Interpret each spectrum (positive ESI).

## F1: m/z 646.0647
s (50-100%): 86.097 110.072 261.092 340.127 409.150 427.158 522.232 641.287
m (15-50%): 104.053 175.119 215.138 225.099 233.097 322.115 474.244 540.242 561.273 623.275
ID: By mass alone: 86.097 C5H12N+. No formula scored well. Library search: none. Elutes at 4.8 min.

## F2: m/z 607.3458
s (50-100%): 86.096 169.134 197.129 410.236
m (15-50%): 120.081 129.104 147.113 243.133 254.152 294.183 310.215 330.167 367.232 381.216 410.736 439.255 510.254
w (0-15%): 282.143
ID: By mass alone: 120.081 C8H10N+, 86.096 C5H12N+. No formula scored well. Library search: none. Elutes at 5.1 min.

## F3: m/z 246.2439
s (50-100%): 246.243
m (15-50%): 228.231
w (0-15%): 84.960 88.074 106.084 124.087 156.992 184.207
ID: Composition C14H32NO2+; not identified further. A better scan would help confirm this. Elutes at 5.1 min.

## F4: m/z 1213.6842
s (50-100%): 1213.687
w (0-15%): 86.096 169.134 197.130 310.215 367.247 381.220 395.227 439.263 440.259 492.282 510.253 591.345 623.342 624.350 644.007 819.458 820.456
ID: By mass alone: 169.134 C9H17N2O+, 86.096 C5H12N+. No formula scored well. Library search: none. Elutes at 5.1 min.

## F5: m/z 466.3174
s (50-100%): 337.253 [C24H33O+] 412.286 [C26H38NO3+ loss of 3 H2O]
m (15-50%): 147.118 158.081 [C7H12NO3+] 159.118 199.150 209.135 211.147 213.167 227.144 227.179 [C17H23+] 228.183 319.242 [C24H31+] 338.259 413.287
w (0-15%): 119.085 [C9H11+] 183.117 [C14H15+] 295.241
ID: Composition C26H44NO6+; not identified further. A better scan would help confirm this. Elutes at 5.3 min.

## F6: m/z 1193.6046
s (50-100%): 416.215 [C31H28O+•]
m (15-50%): 248.129 417.220
w (0-15%): 147.075 250.177 270.150 398.205 418.220 571.316 702.337 703.338 775.402 816.426 945.518 946.516
ID: Tentatively the lipid LPI 18:2 (C27H49O12P, [2M+H]+). This ion alone may not settle the call. Elutes at 5.6 min.

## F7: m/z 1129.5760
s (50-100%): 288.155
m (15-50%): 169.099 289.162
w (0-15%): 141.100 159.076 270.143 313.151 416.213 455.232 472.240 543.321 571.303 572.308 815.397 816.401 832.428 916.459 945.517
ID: By mass alone: 159.076 C6H11N2O3+. No formula scored well. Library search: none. Elutes at 5.6 min.

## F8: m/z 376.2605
s (50-100%): 376.260 [C21H34N3O3+ (precursor)]
m (15-50%): 209.129 [C11H17N2O2+] 292.202 [C16H26N3O2+ (piece *Nc1cc(NC(=O)C(C)(C)C)cc(NC(=O)C(C)(C)C)c1)] 293.189 302.187 [C17H24N3O2+ loss of C4H10O]
w (0-15%): 125.072 [C6H9N2O+] 126.056 [C6H8NO2+] 191.120 208.146 [C13H20O2+•] 210.132 218.129 [C12H16N3O+] 219.113 [C12H15N2O2+] 274.193 275.177 276.178 294.192 303.190 358.250 [C21H32N3O2+ loss of H2O]
ID: [M+H]+ of C21H33N3O3, probably CC(C)(C)C(=O)Nc1cc(NC(=O)C(C)(C)C)cc(NC(=O)C(C)(C)C)c1. Elutes at 6.1 min.
Possible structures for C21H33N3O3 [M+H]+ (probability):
CC(C)(C)C(=O)Nc1cc(NC(=O)C(C)(C)C)cc(NC(=O)C(C)(C)C)c1, p=71%
not listed, p=29%

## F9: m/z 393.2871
s (50-100%): 376.261 [C21H34N3O3+ loss of NH3]
m (15-50%): 377.264
w (0-15%): 209.129 [C11H17N2O2+] 275.174 292.206 293.188 302.189 [C19H26O3+•] 303.190 358.251 378.271
ID: [M+NH4]+ of C21H33N3O3; best candidate, uncertain: CC(C)(C)C(=O)Nc1cc(NC(=O)C(C)(C)C)cc(NC(=O)C(C)(C)C)c1. Class: Benzene and substituted derivatives. Elutes at 6.1 min.
Possible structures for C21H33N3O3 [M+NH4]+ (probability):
CC(C)(C)C(=O)Nc1cc(NC(=O)C(C)(C)C)cc(NC(=O)C(C)(C)C)c1, p=67%
N-[3,5-bis(2-methylbutanoylamino)phenyl]-2-methylbutanamide, CCC(C)C(=O)Nc1cc(NC(=O)C(C)CC)cc(NC(=O)C(C)CC)c1, p=5%
not listed, p=28%

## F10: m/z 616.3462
s (50-100%): 313.274 [C19H37O3+]
m (15-50%): 188.092 [C8H14NO4+] 286.996 437.202 477.990 514.295 [C26H45NO7P+] 532.302 [C26H47NO8P+ loss of CH8O4] 540.007 558.022
w (0-15%): 122.060 [C7H8NO+] 314.282 393.978 413.975 455.984 562.318
ID: [M+H]+ of C27H54NO12P; a weak lead is CCCCCCCCCCCCCCCC(=O)OCC(O)COP(=O)(O)OCCNCC1(O)OCC(O)C(O)C1O or something close to it. Class: Glycerophospholipids. Elutes at 6.8 min.
Possible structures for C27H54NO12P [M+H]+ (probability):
CCCCCCCCCCCCCCCC(=O)OCC(O)COP(=O)(O)OCCNCC1(O)OCC(O)C(O)C1O, p=51%
CCCCCCCCCCCCCCCC(=O)OC(CO)COP(=O)(O)OCCNCC1(O)OCC(O)C(O)C1O, p=15%
not listed, p=34%

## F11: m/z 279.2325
s (50-100%): 81.069 [C6H9+] 95.086 [C7H11+]
m (15-50%): 67.054 [C5H7+] 79.053 93.070 [C7H9+] 107.084 121.100 159.118
w (0-15%): 96.088 109.100 123.116 131.084 133.101 [C10H13+] 135.119 137.132 [C10H17+] 149.133 [C11H17+] 173.134 187.147
ID: Composition C18H31O2+; not identified further. A better scan would help confirm this. Elutes at 7.0 min.

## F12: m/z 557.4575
s (50-100%): 557.457 [C36H61O4+ (precursor)]
w (0-15%): 109.102 [C8H13+] 119.087 159.118 161.133 [C12H17+] 175.150 187.148 [C14H19+] 197.132 [C15H17+] 201.166 231.216 265.218 279.231 [C18H31O2+] 317.247 [C21H33O2+] 387.324 [C26H43O2+] 521.434 [C36H57O2+ loss of 2 H2O] 522.440 539.444 [C36H59O3+ loss of H2O] 540.449
ID: Ion formula probably C36H61O4+. Elutes at 7.1 min.

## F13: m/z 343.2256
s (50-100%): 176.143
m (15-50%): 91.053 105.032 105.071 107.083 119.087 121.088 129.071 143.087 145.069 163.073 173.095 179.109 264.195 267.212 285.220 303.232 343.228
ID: Ion formula probably C20H32NaO3+. A better scan would help confirm this. Elutes at 7.3 min.

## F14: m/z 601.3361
s (50-100%): 341.306 [C21H41O3+]
m (15-50%): 155.011 342.310
w (0-15%): 98.984 173.021 261.037
ID: Probably LPI 18:0, C27H53O12P, as [M+H]+. Elutes at 7.5 min.

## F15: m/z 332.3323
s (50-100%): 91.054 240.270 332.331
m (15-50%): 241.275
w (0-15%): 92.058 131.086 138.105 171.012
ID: Composition C23H42N+; not identified further. A better scan would help confirm this. Elutes at 7.5 min.

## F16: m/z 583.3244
s (50-100%): 155.011 [C3H8O5P+]
m (15-50%): 341.305 [C21H41O3+] 558.013
w (0-15%): 98.984 [H4O4P+] 111.116 [C8H15+] 267.270 317.063 [C9H18O10P+] 342.309 411.101
ID: Tentatively the lipid LPI 18:0 (C27H53O12P, [M+H-H2O]+). Elutes at 7.5 min.

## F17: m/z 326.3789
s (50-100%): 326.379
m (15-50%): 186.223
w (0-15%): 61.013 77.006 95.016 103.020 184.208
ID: [M]+ of C22H48N; a weak lead is Didecyl-dimethylammonium, CCCCCCCCCC[N+](C)(C)CCCCCCCCCC or something close to it. Elutes at 7.8 min.

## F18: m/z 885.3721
s (50-100%): 119.085 [C9H11+] 885.370 [C53H59O8P2+ (precursor)]
m (15-50%): 341.306 [C21H41O3+] 627.531 649.212 689.247 [C45H38O5P+] 767.287 768.296 [C44H50O8P2+•] 807.325 808.323
w (0-15%): 91.053 377.055 [C14H19O8P2+] 495.137 571.168 [C36H28O5P+] 611.204 650.208 690.244 [C45H40O3P2+•] 769.296
ID: [M+H]+ of C53H58O8P2; best candidate, uncertain: CC(C)(c1ccccc1)c1ccc(OP2(=O)OCC3(CO2)COP(=O)(Oc2ccc(C(C)(C)c4ccccc4)cc2C(C)(C)c2ccccc2)OC3)c(C(C)(C)c2ccccc2)c1. Elutes at 9.6 min.
Possible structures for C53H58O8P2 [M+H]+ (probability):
CC(C)(c1ccccc1)c1ccc(OP2(=O)OCC3(CO2)COP(=O)(Oc2ccc(C(C)(C)c4ccccc4)cc2C(C)(C)c2ccccc2)OC3)c(C(C)(C)c2ccccc2)c1, p=53%
not listed, p=47%

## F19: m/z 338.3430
s (50-100%): 83.085 [C6H11+] 97.064 [C6H9O+] 97.101 [C7H13+] 135.117 [C10H15+] 149.133 [C11H17+] 338.342 [C22H44NO+ (precursor)]
m (15-50%): 69.069 [C5H9+] 81.070 [C6H9+] 93.069 95.086 [C7H11+] 100.076 [C5H10NO+] 107.085 [C8H11+] 109.101 [C8H13+] 111.117 [C8H15+] 114.091 [C6H12NO+] 121.101 [C9H13+] 128.106 163.148 [C12H19+]
ID: Ion C22H44NO+, likely [M+H]+ of C22H43NO; structure open. Class: Fatty Acyls. Elutes at 10.2 min.

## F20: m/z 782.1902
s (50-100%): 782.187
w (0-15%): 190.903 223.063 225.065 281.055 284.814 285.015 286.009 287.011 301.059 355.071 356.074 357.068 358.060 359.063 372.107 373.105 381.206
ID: Reads as siloxane background ion. A better scan would help confirm this. Elutes at 10.5 min.

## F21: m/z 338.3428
s (50-100%): 69.070 [C5H9+] 83.085 [C6H11+] 95.086 [C7H11+] 97.065 [C6H9O+] 97.100 100.076 [C5H10NO+] 114.091 [C6H12NO+] 121.102 [C9H13+] 135.116 [C10H15+] 149.132 [C11H17+] 338.341 [C22H44NO+ (precursor)]
m (15-50%): 81.070 [C6H9+] 93.069 [C7H9+] 111.081 [C7H11O+] 111.116 [C8H15+] 123.118 125.096 [C8H13O+] 128.107 [C7H14NO+]
ID: Ion C22H44NO+, likely [M+H]+ of C22H43NO; structure open. Elutes at 10.7 min.

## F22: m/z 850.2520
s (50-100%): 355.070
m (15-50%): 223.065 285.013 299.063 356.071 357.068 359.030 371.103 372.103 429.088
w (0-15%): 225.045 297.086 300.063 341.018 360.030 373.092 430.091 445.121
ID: Reads as siloxane background ion. Elutes at 10.8 min.

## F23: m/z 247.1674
s (50-100%): 124.087 [C6H10N3+]
m (15-50%): 148.088 [C8H10N3+ loss of C4H9N3]
w (0-15%): 83.061 [C4H7N2+] 107.060 [C6H7N2+] 125.092 149.089 165.114 [C8H13N4+ loss of C4H6N2]
ID: Ion formula probably C12H19N6+. Elutes at 11.3 min.

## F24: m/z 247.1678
s (50-100%): 124.087 [C6H10N3+]
m (15-50%): 148.086 [C8H10N3+ loss of C4H9N3]
w (0-15%): 107.060 [C6H7N2+] 125.090 165.113 [C8H13N4+ loss of C4H6N2] 189.117
ID: Ion formula probably C12H19N6+. Elutes at 12.4 min.

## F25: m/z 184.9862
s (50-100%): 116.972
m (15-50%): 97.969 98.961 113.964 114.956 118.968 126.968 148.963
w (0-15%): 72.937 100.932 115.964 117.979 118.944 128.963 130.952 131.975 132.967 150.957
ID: Reads as inorganic or metal-containing ion. Elutes at 13.2 min.

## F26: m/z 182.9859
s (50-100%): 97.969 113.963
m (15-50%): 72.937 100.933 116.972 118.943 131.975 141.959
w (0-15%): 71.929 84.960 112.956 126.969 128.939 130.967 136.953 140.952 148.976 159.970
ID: Reads as inorganic or metal-containing ion. Elutes at 13.3 min.

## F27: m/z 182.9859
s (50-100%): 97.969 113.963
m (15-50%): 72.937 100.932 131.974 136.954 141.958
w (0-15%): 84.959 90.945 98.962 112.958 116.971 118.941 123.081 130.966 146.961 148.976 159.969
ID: Reads as inorganic or metal-containing ion. Elutes at 14.0 min.

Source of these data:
Organism or sample type: Homo sapiens
Acquired on: maXis
Sample metadata: material: blood plasma; clinical group: HIV-, Current MDD
Project: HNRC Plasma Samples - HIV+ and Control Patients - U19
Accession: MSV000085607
